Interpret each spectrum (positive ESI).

{"spectrumId": "S1", "precursor": 195.1022, "chargeState": "1+", "mz": [73.029,79.054,89.060,93.070,95.049,96.045,99.044,107.086,109.065,121.065,123.081,131.086,131.951,133.086,135.081,137.060,137.097,149.096,150.055,150.092,151.076,154.942,172.953,177.091,178.051,178.087,179.107,195.102], "h": [15,11,100,21,15,10,10,21,17,10,12,12,13,21,43,17,11,22,17,45,13,21,32,13,11,54,14,19], "ann": ["C3H5O2+ (loss of C8H10O)","C6H7+ (loss of C5H8O3)","","C7H9+ (loss of C4H6O3)","C6H7O+ (loss of C5H8O2)","","C5H7O2+ (loss of C6H8O)","C8H11+ (loss of C3H4O3)","C7H9O+ (loss of C4H6O2)","C8H9O+ (loss of C3H6O2)","C8H11O+ (loss of C3H4O2)","C10H11+ (loss of CH2O2 + H2O)","","","C9H11O+ (loss of C2H4O2)","C8H9O2+ (loss of C3H6O)","C9H13O+ (loss of C2H2O2)","C10H13O+ (loss of CH2O2)","","","C9H11O2+ (loss of C2H4O)","","","C11H13O2+ (loss of H2O)","","","","precursor"]}
Tentative composition C11H15O3+. This scan alone may not settle the call. Elutes at 1.9 min.

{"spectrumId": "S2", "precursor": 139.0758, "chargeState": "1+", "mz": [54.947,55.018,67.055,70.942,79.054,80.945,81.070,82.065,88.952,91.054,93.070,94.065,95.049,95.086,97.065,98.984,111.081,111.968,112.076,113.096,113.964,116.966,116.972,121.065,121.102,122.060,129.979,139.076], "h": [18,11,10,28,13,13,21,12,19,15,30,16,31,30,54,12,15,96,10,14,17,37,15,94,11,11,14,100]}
The ion is C8H11O2+. This scan alone may not settle the call. Elutes at 1.9 min.

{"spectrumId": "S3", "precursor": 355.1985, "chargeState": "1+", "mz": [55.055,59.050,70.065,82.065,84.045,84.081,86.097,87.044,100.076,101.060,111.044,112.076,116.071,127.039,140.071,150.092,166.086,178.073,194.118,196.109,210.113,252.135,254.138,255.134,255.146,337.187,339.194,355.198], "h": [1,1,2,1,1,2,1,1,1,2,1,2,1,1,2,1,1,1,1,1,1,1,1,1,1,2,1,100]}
Losses from the precursor: H2O to 337.187. By mass alone: 150.092 C9H12NO+, 140.071 C7H10NO2+, 127.039 C6H7O3+, 116.071 C5H10NO2+, 112.076 C6H10NO+, 111.044 C6H7O2+, 101.060 C5H9O2+, 100.076 C5H10NO+, 87.044 C4H7O2+, 86.097 C5H12N+, 84.081 C5H10N+, 84.045 C4H6NO+, 82.065 C5H8N+, 70.065 C4H8N+, 59.050 C3H7O+, 55.055 C4H7+. Formula candidates: C16H27N4O5+, score 0.42; C14H32N2O6P+, score 0.09. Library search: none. Elutes at 1.9 min.

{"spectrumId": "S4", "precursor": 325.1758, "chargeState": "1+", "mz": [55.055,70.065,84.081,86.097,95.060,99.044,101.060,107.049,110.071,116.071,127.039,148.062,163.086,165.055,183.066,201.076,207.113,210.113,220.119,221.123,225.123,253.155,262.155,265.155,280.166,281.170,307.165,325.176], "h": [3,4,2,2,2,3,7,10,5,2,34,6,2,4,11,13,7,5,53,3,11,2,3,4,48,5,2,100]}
Tentative composition C16H25N2O5+. The call may need more than this one scan. Elutes at 2.0 min.

{"spectrumId": "S5", "precursor": 276.1806, "chargeState": "1+", "mz": [70.029,99.044,101.060,116.034,126.092,139.076,154.087,162.040,163.112,165.091,172.097,177.092,181.086,186.022,188.071,190.108,195.102,205.087,207.102,212.128,223.097,223.133,225.113,230.056,230.139,241.107,243.123,248.067], "h": [8,18,11,100,8,8,9,56,7,12,15,7,15,9,10,15,15,8,8,8,11,8,7,12,12,35,7,8], "ann": ["C3H4NO+","C5H7O2+ (loss of C8H19NO3)","C5H9O2+ (loss of C8H17NO3)","C4H6NO3+ (loss of C9H20O2)","C7H12NO+ (loss of C6H14O4)","C8H11O2+ (loss of C5H15NO3)","","C5H8NO5+ (loss of C8H18)","C11H15O+ (loss of C2H11NO4)","C10H13O2+ (loss of C3H13NO3)","C8H14NO3+ (loss of C5H12O2)","C11H13O2+ (loss of C2H13NO3)","C10H13O3+ (loss of C3H13NO2)","","","C8H16NO4+ (loss of C5H10O)","C11H15O3+ (loss of C2H11NO2)","","","C11H18NO3+ (loss of C2H8O2)","","C13H19O3+ (loss of 2 H2O + NH3)","","","C11H20NO4+ (loss of C2H6O)","","",""]}
Tentative composition C13H26NO5+. This ion alone may not settle the call. Elutes at 2.0 min.

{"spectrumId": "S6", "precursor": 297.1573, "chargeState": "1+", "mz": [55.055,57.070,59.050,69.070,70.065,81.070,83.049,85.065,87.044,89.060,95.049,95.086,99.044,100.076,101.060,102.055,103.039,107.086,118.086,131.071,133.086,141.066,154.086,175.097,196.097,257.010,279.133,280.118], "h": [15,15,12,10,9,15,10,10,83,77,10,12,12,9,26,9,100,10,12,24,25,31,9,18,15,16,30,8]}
By mass alone: 154.086 C8H12NO2+, 141.066 C6H9N2O2+, 133.086 C6H13O3+, 131.071 C6H11O3+, 118.086 C5H12NO2+, 107.086 C8H11+, 103.039 C4H7O3+, 102.055 C4H8NO2+, 101.060 C5H9O2+, 100.076 C5H10NO+, 99.044 C5H7O2+, 95.086 C7H11+, 95.049 C6H7O+, 89.060 C4H9O2+, 87.044 C4H7O2+, 85.065 C5H9O+, 83.049 C5H7O+, 81.070 C6H9+, 70.065 C4H8N+, 69.070 C5H9+, 59.050 C3H7O+, 57.070 C4H9+, 55.055 C4H7+. Formula: undetermined. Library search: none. Elutes at 2.0 min.

{"spectrumId": "S7", "precursor": 213.1124, "chargeState": "1+", "mz": [71.049,79.054,81.070,83.049,85.065,93.070,95.049,95.086,99.044,107.086,109.065,111.044,111.081,125.096,127.112,129.055,131.086,135.081,137.060,149.096,151.076,153.091,155.070,155.107,167.107,177.091,183.066,195.102], "h": [16,11,26,11,26,37,29,37,17,36,29,12,16,17,18,25,14,100,12,37,11,56,38,13,17,25,15,40], "ann": ["C4H7O+ (loss of C7H10O3)","C6H7+ (loss of C5H10O4)","C6H9+ (loss of C5H8O4)","C5H7O+ (loss of C6H10O3)","C5H9O+ (loss of C6H8O3)","C7H9+ (loss of C4H8O4)","C6H7O+ (loss of C5H10O3)","C7H11+ (loss of C4H6O4)","C5H7O2+ (loss of C6H10O2)","C8H11+ (loss of C3H6O4)","C7H9O+ (loss of C4H8O3)","C6H7O2+ (loss of C5H10O2)","C7H11O+ (loss of C4H6O3)","C8H13O+ (loss of C3H4O3)","C8H15O+ (loss of C3H2O3)","C6H9O3+ (loss of C5H8O)","C10H11+ (loss of CH6O4)","C9H11O+ (loss of C2H6O3)","C8H9O2+ (loss of C3H8O2)","C10H13O+ (loss of CH2O2 + H2O)","C9H11O2+ (loss of C2H6O2)","C9H13O2+ (loss of C2H4O2)","C8H11O3+ (loss of C3H6O)","C9H15O2+ (loss of C2H2O2)","C10H15O2+ (loss of CH2O2)","C11H13O2+ (loss of 2 H2O)","C9H11O4+ (loss of C2H6)","C11H15O3+ (loss of H2O)"]}
The ion is C11H17O4+. This scan alone may not settle the call. Elutes at 2.0 min.

{"spectrumId": "S8", "precursor": 283.1758, "chargeState": "1+", "mz": [55.055,57.070,69.070,70.065,71.086,81.070,85.101,87.044,89.060,93.070,95.049,95.086,99.044,101.060,111.081,121.065,123.081,124.040,133.086,140.068,166.086,177.112,239.150,247.134,253.086,265.142,266.139,269.077], "h": [4,4,5,4,4,7,4,6,100,6,6,6,7,6,4,4,6,4,46,11,5,9,5,4,5,4,4,8], "ann": ["C4H7+","C4H9+","C5H9+","","","C6H9+","","C4H7O2+ (loss of C8H20O5)","C4H9O2+ (loss of C8H18O5)","C7H9+ (loss of C5H18O7)","C6H7O+ (loss of C6H20O6)","C7H11+ (loss of C5H16O7)","C5H7O2+ (loss of C7H20O5)","C5H9O2+ (loss of C7H18O5)","C7H11O+ (loss of C5H16O6)","","C8H11O+ (loss of C4H16O6)","","C6H13O3+ (loss of C6H14O4)","","","C8H17O4+ (loss of C4H10O3)","C10H23O6+ (loss of C2H4O)","","","","",""]}
Tentative composition C12H27O7+. Elutes at 2.0 min.
Structure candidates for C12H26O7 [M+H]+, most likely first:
- Hexaethylene glycol, OCCOCCOCCOCCOCCOCCO: 0.35
- other: 0.65

{"spectrumId": "S9", "precursor": 359.1930, "chargeState": "1+", "mz": [70.065,72.081,84.081,86.060,86.097,87.044,89.060,100.076,101.060,104.071,111.055,112.076,116.071,131.071,140.071,163.076,168.102,196.097,197.093,197.129,200.104,210.124,211.108,215.140,231.134,239.103,240.106,359.193], "h": [9,6,6,43,12,50,4,15,5,16,12,19,10,10,14,5,13,11,6,4,24,4,5,5,6,28,4,100], "ann": ["C4H8N+","C4H10N+","C5H10N+","C4H8NO+","C5H12N+","C4H7O2+","C4H9O2+","C5H10NO+","C5H9O2+","C4H10NO2+","C5H7N2O+","C6H10NO+","C5H10NO2+","C6H11O3+","C7H10NO2+","C10H11O2+ (loss of C5H16N4O4)","C9H14NO2+ (loss of C6H13N3O4)","C10H14NO3+ (loss of C5H13N3O3)","C9H13N2O3+ (loss of C6H14N2O3)","C10H17N2O2+ (loss of C5H10N2O4)","C8H14N3O3+ (loss of C7H13NO3)","C10H16N3O2+ (loss of C5H11NO4)","C10H15N2O3+ (loss of C5H12N2O3)","C10H19N2O3+ (loss of C5H8N2O3)","C10H19N2O4+ (loss of C5H8N2O2)","C11H15N2O4+ (loss of C4H12N2O2)","","precursor"]}
C15H27N4O6+; most likely C15H26N4O6 as [M+H]+. No structure assigned. This scan alone may not settle the call. Elutes at 2.0 min.

{"spectrumId": "S10", "precursor": 202.1443, "chargeState": "1+", "mz": [55.018,67.055,79.054,81.070,83.086,88.039,93.070,95.086,99.044,107.086,111.081,121.065,121.101,123.081,127.076,137.096,139.076,140.079,149.096,155.107,156.138,166.123,167.070,167.107,169.086,183.102,184.134,202.144], "h": [3,3,4,4,4,50,18,6,8,7,19,5,6,4,4,3,100,6,4,3,8,5,28,4,3,4,11,4], "ann": ["","","C6H7+ (loss of C4H13NO3)","","","C3H6NO2+ (loss of C7H14O)","C7H9+ (loss of C3H11NO3)","C7H11+ (loss of C3H9NO3)","C5H7O2+ (loss of C5H13NO)","C8H11+ (loss of C2H9NO3)","C7H11O+ (loss of C3H9NO2)","C8H9O+ (loss of C2H11NO2)","C9H13+ (loss of CH7NO3)","C8H11O+ (loss of C2H9NO2)","","","C8H11O2+ (loss of C2H9NO)","","","","C9H18NO+ (loss of CH2O2)","C10H16NO+ (loss of 2 H2O)","","","","","C10H18NO2+ (loss of H2O)","precursor"]}
Tentative composition C10H20NO3+. Elutes at 2.0 min.

{"spectrumId": "S11", "precursor": 276.1444, "chargeState": "1+", "mz": [70.029,74.097,95.049,97.065,99.044,101.060,109.065,116.034,126.091,139.075,152.070,154.086,162.040,165.091,167.071,172.097,177.091,181.086,183.102,190.108,195.102,205.087,207.102,223.096,225.112,232.118,241.107,243.123], "h": [9,9,10,12,27,17,12,100,17,10,10,13,51,18,11,19,17,22,11,18,25,14,11,17,11,11,47,20], "ann": ["C3H4NO+","C4H12N+","C6H7O+ (loss of C6H15NO5)","C6H9O+ (loss of C6H13NO5)","C5H7O2+ (loss of C7H15NO4)","C5H9O2+ (loss of C7H13NO4)","C7H9O+ (loss of C5H13NO5)","C4H6NO3+ (loss of C8H16O3)","C7H12NO+ (loss of C5H10O5)","C8H11O2+ (loss of C4H11NO4)","","C8H12NO2+ (loss of C4H10O4)","C5H8NO5+ (loss of C7H14O)","C10H13O2+ (loss of C2H9NO4)","C9H11O3+ (loss of C3H11NO3)","C8H14NO3+ (loss of C4H8O3)","C11H13O2+ (loss of CH9NO4)","C10H13O3+ (loss of C2H9NO3)","C10H15O3+ (loss of C2H7NO3)","C8H16NO4+ (loss of C4H6O2)","C11H15O3+ (loss of CH7NO3)","C12H13O3+ (loss of H9NO3)","","C12H15O4+ (loss of 2 H2O + NH3)","","C10H18NO5+ (loss of C2H4O)","C12H17O5+ (loss of H2O + NH3)",""]}
Tentative composition C12H22NO6+. Elutes at 2.0 min.

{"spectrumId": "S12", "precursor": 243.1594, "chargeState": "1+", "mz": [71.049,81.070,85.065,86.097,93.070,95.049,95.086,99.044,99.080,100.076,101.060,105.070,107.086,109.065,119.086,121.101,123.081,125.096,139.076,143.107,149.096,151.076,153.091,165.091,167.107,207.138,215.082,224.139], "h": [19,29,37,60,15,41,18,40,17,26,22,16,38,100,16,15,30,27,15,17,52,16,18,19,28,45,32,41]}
Losses from the precursor: 2 H2O to 207.138. By mass alone: 153.091 C9H13O2+, 143.107 C8H15O2+, 139.076 C8H11O2+, 125.096 C8H13O+, 123.081 C8H11O+, 121.101 C9H13+, 109.065 C7H9O+, 107.086 C8H11+, 101.060 C5H9O2+, 99.080 C6H11O+, 99.044 C5H7O2+, 95.086 C7H11+, 95.049 C6H7O+, 93.070 C7H9+, 86.097 C5H12N+, 85.065 C5H9O+, 81.070 C6H9+, 71.049 C4H7O+. Formula: undetermined. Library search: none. Elutes at 2.0 min.

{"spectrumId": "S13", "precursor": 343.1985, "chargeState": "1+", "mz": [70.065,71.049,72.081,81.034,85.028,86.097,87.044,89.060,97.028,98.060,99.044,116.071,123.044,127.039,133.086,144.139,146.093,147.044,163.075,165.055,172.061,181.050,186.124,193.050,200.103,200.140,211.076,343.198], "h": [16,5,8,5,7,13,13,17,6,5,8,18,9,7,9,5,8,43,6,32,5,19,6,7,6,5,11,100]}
By mass alone: 172.061 C7H10NO4+, 146.093 C5H12N3O2+, 144.139 C8H18NO+, 133.086 C6H13O3+, 127.039 C6H7O3+, 123.044 C7H7O2+, 116.071 C5H10NO2+, 99.044 C5H7O2+, 98.060 C5H8NO+, 97.028 C5H5O2+, 89.060 C4H9O2+, 87.044 C4H7O2+, 86.097 C5H12N+, 85.028 C4H5O2+, 81.034 C5H5O+, 72.081 C4H10N+, 71.049 C4H7O+, 70.065 C4H8N+. Formula: undetermined. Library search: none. Elutes at 2.0 min.

{"spectrumId": "S14", "precursor": 232.1179, "chargeState": "1+", "mz": [55.055,72.045,72.081,95.049,97.065,100.076,101.060,111.081,118.050,126.092,127.095,130.050,132.102,139.076,144.081,144.102,153.091,154.086,157.086,169.086,172.097,174.059,179.107,188.128,190.108,196.134,197.118,199.097], "h": [7,30,27,8,11,41,27,14,100,87,7,8,8,18,20,25,13,31,23,7,52,16,19,8,62,8,15,17], "ann": ["C4H7+ (loss of C6H11NO5)","C3H6NO+ (loss of C7H12O4)","C4H10N+ (loss of C6H8O5)","C6H7O+ (loss of C4H11NO4)","C6H9O+ (loss of C4H9NO4)","C5H10NO+ (loss of C5H8O4)","C5H9O2+ (loss of C5H9NO3)","C7H11O+ (loss of C3H7NO4)","C4H8NO3+ (loss of C6H10O2)","C7H12NO+ (loss of C3H6O4)","","C5H8NO3+ (loss of C5H10O2)","C6H14NO2+ (loss of C4H4O3)","C8H11O2+ (loss of C2H7NO3)","","C7H14NO2+ (loss of C3H4O3)","C9H13O2+ (loss of CH5NO3)","C8H12NO2+ (loss of C2H6O3)","C8H13O3+ (loss of C2H5NO2)","C9H13O3+ (loss of CH5NO2)","C8H14NO3+ (loss of C2H4O2)","","","C9H18NO3+ (loss of CO2)","C8H16NO4+ (loss of C2H2O)","","",""]}
Tentative composition C10H18NO5+. Elutes at 2.0 min.

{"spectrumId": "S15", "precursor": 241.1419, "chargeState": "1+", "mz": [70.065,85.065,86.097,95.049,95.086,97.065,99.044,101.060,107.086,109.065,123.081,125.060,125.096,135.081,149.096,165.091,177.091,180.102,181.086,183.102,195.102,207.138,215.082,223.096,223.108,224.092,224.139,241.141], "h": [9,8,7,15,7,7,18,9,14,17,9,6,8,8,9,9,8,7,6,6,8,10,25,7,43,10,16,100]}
By mass alone: 165.091 C10H13O2+, 149.096 C10H13O+, 135.081 C9H11O+, 125.096 C8H13O+, 125.060 C7H9O2+, 123.081 C8H11O+, 109.065 C7H9O+, 107.086 C8H11+, 101.060 C5H9O2+, 99.044 C5H7O2+, 97.065 C6H9O+, 95.086 C7H11+, 95.049 C6H7O+, 86.097 C5H12N+, 85.065 C5H9O+, 70.065 C4H8N+. Formula: undetermined. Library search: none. Elutes at 2.0 min.

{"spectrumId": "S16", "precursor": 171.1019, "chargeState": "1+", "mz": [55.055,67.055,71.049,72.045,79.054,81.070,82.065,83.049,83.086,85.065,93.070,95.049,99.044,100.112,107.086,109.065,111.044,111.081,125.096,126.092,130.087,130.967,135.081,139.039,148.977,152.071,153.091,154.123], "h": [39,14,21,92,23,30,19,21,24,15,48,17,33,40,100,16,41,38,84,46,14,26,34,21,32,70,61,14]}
Losses from the precursor: H2O to 153.091, CH2O2 to 125.096, C2H4O2 to 111.081, CH2O2 + H2O to 107.086. By mass alone: 153.091 C9H13O2+, 130.087 C6H12NO2+, 126.092 C7H12NO+, 125.096 C8H13O+, 111.081 C7H11O+, 111.044 C6H7O2+, 109.065 C7H9O+, 107.086 C8H11+, 99.044 C5H7O2+, 95.049 C6H7O+, 93.070 C7H9+, 85.065 C5H9O+, 83.086 C6H11+, 83.049 C5H7O+, 81.070 C6H9+, 79.054 C6H7+, 71.049 C4H7O+, 67.055 C5H7+, 55.055 C4H7+. Formula: undetermined. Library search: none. Elutes at 2.1 min.

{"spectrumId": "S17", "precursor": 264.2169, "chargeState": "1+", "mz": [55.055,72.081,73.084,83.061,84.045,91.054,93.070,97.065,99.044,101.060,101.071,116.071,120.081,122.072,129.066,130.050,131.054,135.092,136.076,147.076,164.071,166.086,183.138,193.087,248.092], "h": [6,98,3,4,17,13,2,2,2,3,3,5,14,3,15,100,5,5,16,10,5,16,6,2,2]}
Tentative composition C13H30NO4+. This scan alone may not settle the call. Elutes at 2.1 min.

{"spectrumId": "S18", "precursor": 392.1923, "chargeState": "1+", "mz": [55.055,57.070,70.065,71.086,72.081,83.049,84.081,86.096,95.049,100.076,101.060,116.071,120.081,129.103,136.076,143.118,149.023,150.027,153.055,156.138,167.034,167.070,185.081,186.085,236.092,245.092,275.103,392.188], "h": [5,12,9,12,10,4,5,11,5,5,7,4,5,9,3,8,89,12,12,5,9,6,100,9,3,3,8,4], "ann": ["C4H7+","C4H9+","","C5H11+","","","","","C6H7O+","","C5H9O2+","","","","","","C8H5O3+","","C8H9O3+","C9H18NO+","C8H7O4+","C9H11O3+","C9H13O4+","","","","","precursor"]}
C17H30NO9+; most likely C17H26O9 as [M+NH4]+. No structure assigned. Elutes at 2.1 min.

{"spectrumId": "S19", "precursor": 306.2276, "chargeState": "1+", "mz": [70.065,81.070,83.049,85.065,95.049,99.044,101.060,107.086,109.065,109.101,111.081,123.081,125.096,127.112,139.051,143.107,149.096,153.091,159.080,167.107,188.071,207.138,225.149,227.165,235.133,243.159,253.144,288.123], "h": [30,24,32,29,40,69,65,32,59,38,46,39,40,26,26,100,29,32,23,25,23,74,81,28,31,70,37,31], "ann": ["","C6H9+","C5H7O+","C5H9O+","C6H7O+","C5H7O2+","C5H9O2+","C8H11+ (loss of C7H21NO5)","C7H9O+ (loss of C8H23NO4)","C8H13+ (loss of C7H19NO5)","C7H11O+ (loss of C8H21NO4)","C8H11O+ (loss of C7H21NO4)","C8H13O+ (loss of C7H19NO4)","C8H15O+ (loss of C7H17NO4)","","C8H15O2+ (loss of C7H17NO3)","C10H13O+ (loss of C5H19NO4)","C9H13O2+ (loss of C6H19NO3)","C11H11O+ (loss of C4H21NO4)","C10H15O2+ (loss of C5H17NO3)","","C13H19O2+ (loss of C2H13NO3)","C13H21O3+ (loss of C2H11NO2)","C13H23O3+ (loss of C2H9NO2)","","C13H23O4+ (loss of C2H9NO)","",""]}
Tentative composition C15H32NO5+. Elutes at 2.1 min.

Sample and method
Sample origin: Homo sapiens
Instrument: Q Exactive
Study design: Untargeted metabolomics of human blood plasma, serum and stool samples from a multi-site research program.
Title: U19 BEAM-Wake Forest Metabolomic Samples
Keywords: Serum, Plasma, Fecal
Accession: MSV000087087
